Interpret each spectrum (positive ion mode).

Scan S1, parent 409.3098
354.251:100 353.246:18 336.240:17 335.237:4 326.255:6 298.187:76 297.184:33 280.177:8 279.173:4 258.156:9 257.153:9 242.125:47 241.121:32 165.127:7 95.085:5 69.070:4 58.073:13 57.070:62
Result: Ion formula C28H41O2+; adduct and structure open. A better scan would help confirm this. Much of the strong signal is not assigned to this ion. Eluted at 1131 s.

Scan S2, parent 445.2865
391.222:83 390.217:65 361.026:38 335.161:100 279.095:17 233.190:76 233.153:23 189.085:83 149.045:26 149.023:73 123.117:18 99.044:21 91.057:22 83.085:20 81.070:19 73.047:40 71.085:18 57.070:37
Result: Small ions: 123.117 C9H15+, 99.044 C5H7O2+, 83.085 C6H11+, 81.070 C6H9+, 71.085 C5H11+, 57.070 C4H9+. Formula: undetermined. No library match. Eluted at 1131 s.

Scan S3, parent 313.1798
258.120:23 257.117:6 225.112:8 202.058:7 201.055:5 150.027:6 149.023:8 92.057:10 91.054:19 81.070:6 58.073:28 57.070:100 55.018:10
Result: Best ion formula, uncertain: C20H25O3+. (p = 0.60). Eluted at 1131 s.
Structure candidates for C20H24O3 [M+H]+, most likely first: CC(C)(C)c1cc(C=C2C(=O)C=CC2=O)cc(C(C)(C)C)c1O, p=28%; CC(C)(C)c1cc(C2=CC(=O)C=CC2=O)cc(C(C)(C)C)c1O, p=9%; none of these, p=63%
Fragment ions: m/z 257.117 C16H17O3+; m/z 201.055 C12H9O3+; m/z 149.023 C8H5O3+; m/z 91.054 C7H7+; m/z 81.070 C6H9+; m/z 57.070 C4H9+; m/z 55.018 C3H3O+

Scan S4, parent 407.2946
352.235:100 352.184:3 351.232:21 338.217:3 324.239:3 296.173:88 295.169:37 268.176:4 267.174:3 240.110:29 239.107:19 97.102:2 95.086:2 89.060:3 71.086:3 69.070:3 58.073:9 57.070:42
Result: Best ion formula, uncertain: C28H39O2+. A better scan would help confirm this. Much of the strong signal is not assigned to this ion. Eluted at 1132 s.

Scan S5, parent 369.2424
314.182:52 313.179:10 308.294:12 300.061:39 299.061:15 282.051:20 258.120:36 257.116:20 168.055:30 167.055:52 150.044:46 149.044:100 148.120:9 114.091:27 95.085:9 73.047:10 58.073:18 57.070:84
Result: Best ion formula, uncertain: C24H33O3+. The call may need more than this one scan. Much of the strong signal is not assigned to this ion. Eluted at 1133 s.

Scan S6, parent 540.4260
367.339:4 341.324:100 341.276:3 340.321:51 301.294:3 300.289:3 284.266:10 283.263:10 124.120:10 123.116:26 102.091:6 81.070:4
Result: C31H58NO6+; most likely C31H57NO6 as [M+H]+. No structure assigned. Eluted at 1134 s.

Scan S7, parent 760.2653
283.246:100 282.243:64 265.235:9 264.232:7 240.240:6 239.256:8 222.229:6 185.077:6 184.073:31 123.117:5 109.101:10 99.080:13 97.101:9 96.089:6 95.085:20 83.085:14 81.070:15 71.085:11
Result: Small ions: 123.117 C9H15+, 109.101 C8H13+, 99.080 C6H11O+, 97.101 C7H13+, 95.085 C7H11+, 83.085 C6H11+, 81.070 C6H9+, 71.085 C5H11+. Formula: undetermined. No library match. Eluted at 1135 s.

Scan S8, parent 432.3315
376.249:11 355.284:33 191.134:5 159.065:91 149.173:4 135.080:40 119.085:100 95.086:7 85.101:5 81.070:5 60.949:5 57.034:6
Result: Best ion formula, uncertain: C23H46NO6+. Eluted at 1138 s.
Fragment ions: m/z 355.284 C21H39O4+; m/z 159.065 C7H11O4+; m/z 135.080 C9H11O+; m/z 119.085 C9H11+; m/z 95.086 C7H11+; m/z 85.101 C6H13+; m/z 81.070 C6H9+; m/z 57.034 C3H5O+

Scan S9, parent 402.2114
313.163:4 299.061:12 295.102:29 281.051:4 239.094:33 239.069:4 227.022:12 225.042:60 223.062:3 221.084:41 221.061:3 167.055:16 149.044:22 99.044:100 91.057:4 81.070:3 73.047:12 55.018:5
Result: Likely siloxane background ion. (p = 0.95). Eluted at 1138 s.

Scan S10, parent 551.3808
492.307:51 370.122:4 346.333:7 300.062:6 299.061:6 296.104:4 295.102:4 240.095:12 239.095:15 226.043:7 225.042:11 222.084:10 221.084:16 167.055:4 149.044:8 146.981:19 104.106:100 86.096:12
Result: Small ions: 149.044 C5H9O5+, 104.106 C5H14NO+, 86.096 C5H12N+. Formula: undetermined. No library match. Eluted at 1139 s.

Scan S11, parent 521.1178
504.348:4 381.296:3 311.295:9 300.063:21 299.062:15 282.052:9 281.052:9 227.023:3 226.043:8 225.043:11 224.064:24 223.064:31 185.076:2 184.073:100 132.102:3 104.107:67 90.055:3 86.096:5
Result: Likely siloxane background ion. A better scan would help confirm this. (p = 0.93). Eluted at 1143 s.

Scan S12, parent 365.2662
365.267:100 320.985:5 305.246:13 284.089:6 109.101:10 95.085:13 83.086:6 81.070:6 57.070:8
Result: Best ion formula, uncertain: C20H38NaO4+. (p = 0.65). Eluted at 1143 s.
Structure candidates for C20H38O4 [M+Na]+, most likely first: FAHFA 18:0/2:0, CCCCCCCCCCCCCCCCCC(=O)OCC(=O)O, p=11%; 12-acetyloxyoctadecanoic acid, CCCCCCC(CCCCCCCCCCC(=O)O)OC(C)=O, p=5%; none of these, p=84%
Fragment ions: m/z 365.267 C20H38NaO4+ precursor; m/z 109.101 C8H13+; m/z 95.085 C7H11+; m/z 83.086 C6H11+; m/z 81.070 C6H9+; m/z 57.070 C4H9+

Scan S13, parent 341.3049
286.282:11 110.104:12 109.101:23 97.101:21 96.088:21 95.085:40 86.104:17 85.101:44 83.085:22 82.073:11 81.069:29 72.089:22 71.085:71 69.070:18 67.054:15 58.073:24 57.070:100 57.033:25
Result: Tentatively the lipid MG 18:0 (C21H42O4, [M+H-H2O]+). (p = 0.70). Eluted at 1144 s.
Fragment ions: m/z 109.101 C8H13+; m/z 97.101 C7H13+; m/z 95.085 C7H11+; m/z 85.101 C6H13+; m/z 83.085 C6H11+; m/z 81.069 C6H9+; m/z 71.085 C5H11+; m/z 69.070 C5H9+; m/z 67.054 C5H7+; m/z 57.070 C4H9+; m/z 57.033 C3H5O+

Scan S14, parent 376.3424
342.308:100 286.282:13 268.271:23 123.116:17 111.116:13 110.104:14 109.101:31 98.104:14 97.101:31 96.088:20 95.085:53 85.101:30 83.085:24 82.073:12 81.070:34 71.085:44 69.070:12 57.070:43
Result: Ion formula C21H46NO4+; adduct and structure open. Likely class: Glycerolipids. (p = 1.00). Eluted at 1145 s.
Fragment ions: m/z 123.116 C9H15+; m/z 111.116 C8H15+; m/z 109.101 C8H13+; m/z 97.101 C7H13+; m/z 95.085 C7H11+; m/z 85.101 C6H13+; m/z 83.085 C6H11+; m/z 81.070 C6H9+; m/z 71.085 C5H11+; m/z 69.070 C5H9+; m/z 57.070 C4H9+

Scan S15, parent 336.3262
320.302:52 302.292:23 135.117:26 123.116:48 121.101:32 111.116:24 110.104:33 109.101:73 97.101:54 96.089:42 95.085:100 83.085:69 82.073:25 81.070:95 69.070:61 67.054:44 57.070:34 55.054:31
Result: Ion formula C22H42NO+; adduct and structure open. (p = 0.97). Eluted at 1146 s.
Fragment ions: m/z 135.117 C10H15+; m/z 123.116 C9H15+; m/z 121.101 C9H13+; m/z 111.116 C8H15+; m/z 109.101 C8H13+; m/z 97.101 C7H13+; m/z 95.085 C7H11+; m/z 83.085 C6H11+; m/z 81.070 C6H9+; m/z 69.070 C5H9+; m/z 67.054 C5H7+; m/z 57.070 C4H9+; m/z 55.054 C4H7+

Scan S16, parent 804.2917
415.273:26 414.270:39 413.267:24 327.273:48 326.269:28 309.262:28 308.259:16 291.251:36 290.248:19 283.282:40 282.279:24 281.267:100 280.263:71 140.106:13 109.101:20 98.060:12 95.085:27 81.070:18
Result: Small ions: 140.106 C8H14NO+, 109.101 C8H13+, 98.060 C5H8NO+, 95.085 C7H11+, 81.070 C6H9+. Formula: undetermined. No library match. Eluted at 1146 s.

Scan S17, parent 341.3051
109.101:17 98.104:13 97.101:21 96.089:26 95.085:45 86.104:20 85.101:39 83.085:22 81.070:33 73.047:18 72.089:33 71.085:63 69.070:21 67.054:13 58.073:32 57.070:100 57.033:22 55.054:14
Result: Tentatively the lipid MG 18:0 (C21H42O4, [M+H-H2O]+). (p = 0.68). Eluted at 1146 s.
Fragment ions: m/z 109.101 C8H13+; m/z 97.101 C7H13+; m/z 95.085 C7H11+; m/z 85.101 C6H13+; m/z 83.085 C6H11+; m/z 81.070 C6H9+; m/z 71.085 C5H11+; m/z 69.070 C5H9+; m/z 67.054 C5H7+; m/z 57.070 C4H9+; m/z 57.033 C3H5O+; m/z 55.054 C4H7+

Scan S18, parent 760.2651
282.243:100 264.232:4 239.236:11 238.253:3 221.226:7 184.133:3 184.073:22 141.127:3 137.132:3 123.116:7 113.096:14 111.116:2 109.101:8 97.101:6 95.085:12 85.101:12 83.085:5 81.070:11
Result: Small ions: 123.116 C9H15+, 113.096 C7H13O+, 109.101 C8H13+, 97.101 C7H13+, 95.085 C7H11+, 85.101 C6H13+, 83.085 C6H11+, 81.070 C6H9+. Formula: undetermined. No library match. Eluted at 1147 s.

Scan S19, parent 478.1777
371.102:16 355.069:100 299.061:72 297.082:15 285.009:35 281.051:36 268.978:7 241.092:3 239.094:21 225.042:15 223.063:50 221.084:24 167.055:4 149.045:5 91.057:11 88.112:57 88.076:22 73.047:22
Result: Small ions: 88.112 C5H14N+, 88.076 C4H10NO+. Formula: undetermined. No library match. Eluted at 1147 s.

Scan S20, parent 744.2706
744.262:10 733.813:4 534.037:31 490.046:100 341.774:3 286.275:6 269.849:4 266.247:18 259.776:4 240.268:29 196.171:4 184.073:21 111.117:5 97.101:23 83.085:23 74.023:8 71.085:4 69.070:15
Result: Best ion formula, uncertain: C33H46NO18+. A better scan would help confirm this. (p = 0.79). Eluted at 1149 s.
Fragment ions: m/z 744.262 C33H46NO18+ precursor; m/z 490.046 C17H16NO16+; m/z 266.247 C17H32NO+; m/z 240.268 C16H34N+; m/z 184.073 C9H12O4+•; m/z 111.117 C8H15+; m/z 97.101 C7H13+; m/z 83.085 C6H11+; m/z 71.085 C5H11+; m/z 69.070 C5H9+

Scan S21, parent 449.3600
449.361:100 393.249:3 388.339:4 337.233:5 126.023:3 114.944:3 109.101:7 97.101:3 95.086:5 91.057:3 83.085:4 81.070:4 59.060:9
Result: C26H50NaO4+; most likely C26H50O4 as [M+Na]+. No structure assigned. This ion alone may not settle the call. (p = 0.92). Eluted at 1150 s.
Fragment ions: m/z 449.361 C26H50NaO4+ precursor; m/z 337.233 C18H34NaO4+; m/z 109.101 C8H13+; m/z 97.101 C7H13+; m/z 95.086 C7H11+; m/z 83.085 C6H11+; m/z 81.070 C6H9+

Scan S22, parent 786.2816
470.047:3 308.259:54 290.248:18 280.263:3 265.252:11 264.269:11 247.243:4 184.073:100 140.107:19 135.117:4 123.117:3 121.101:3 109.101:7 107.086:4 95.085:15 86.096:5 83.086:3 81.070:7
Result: Small ions: 140.107 C8H14NO+, 109.101 C8H13+, 95.085 C7H11+, 86.096 C5H12N+, 81.070 C6H9+. Formula: undetermined. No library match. Eluted at 1154 s.

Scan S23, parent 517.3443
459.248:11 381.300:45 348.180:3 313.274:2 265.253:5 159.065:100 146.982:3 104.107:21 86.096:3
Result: Small ions: 159.065 C7H11O4+, 104.107 C5H14NO+. Formula: undetermined. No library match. Eluted at 1157 s.

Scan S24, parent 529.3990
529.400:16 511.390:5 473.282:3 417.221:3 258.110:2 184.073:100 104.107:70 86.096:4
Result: Small ions: 104.107 C5H14NO+. Candidate ion formulas, none certain: C25H58N2O7P+ (score 0.23, explains 78%). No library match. Eluted at 1157 s.

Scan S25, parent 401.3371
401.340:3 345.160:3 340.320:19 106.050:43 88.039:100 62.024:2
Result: Candidate ion formulas, none certain: C22H45N2O4+ (score 0.87, explains 84%). The first would be C22H44N2O4 as [M+H]+. If C22H45N2O4+: assigned ions: 340.320 C21H42NO2+, 106.050 C3H8NO3+, 88.039 C3H6NO2+. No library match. Eluted at 1158 s.

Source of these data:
Species: Homo sapiens
Instrument: Orbitrap Eclipse
Material: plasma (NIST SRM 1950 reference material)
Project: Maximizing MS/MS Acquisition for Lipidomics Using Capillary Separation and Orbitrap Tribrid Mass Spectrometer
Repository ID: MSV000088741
